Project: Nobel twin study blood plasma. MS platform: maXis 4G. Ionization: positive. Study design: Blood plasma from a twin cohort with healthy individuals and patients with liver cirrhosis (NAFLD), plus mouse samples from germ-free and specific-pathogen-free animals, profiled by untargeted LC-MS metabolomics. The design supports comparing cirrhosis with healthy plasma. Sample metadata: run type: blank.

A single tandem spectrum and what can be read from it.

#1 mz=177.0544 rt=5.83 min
strong (>30%): 149.0228 [C8H5O3+ loss of C2H4]
medium (5-30%): 76.9302 98.9872 121.0292 [C7H5O2+ loss of C3H4O] 130.9969 135.9252 141.0920 152.9376 167.0510 177.0581
Assignment: Ion C10H9O3+, likely [M+H]+ of C10H8O3; structure open.
Ranked candidates: 0.11 spiro[1,3-benzodioxine-2,1'-cyclopropane]-4-one, O=C1OC2(CC2)Oc2ccccc21 as [M+H]+; 0.07 4-oxo-2,3-dihydrochromene-2-carbaldehyde, O=CC1CC(=O)c2ccccc2O1 as [M+H]+; 0.06 Monoethyl phthalate, CCOC(=O)c1ccccc1C(=O)O as [M+H-H2O]+; 0.76 other
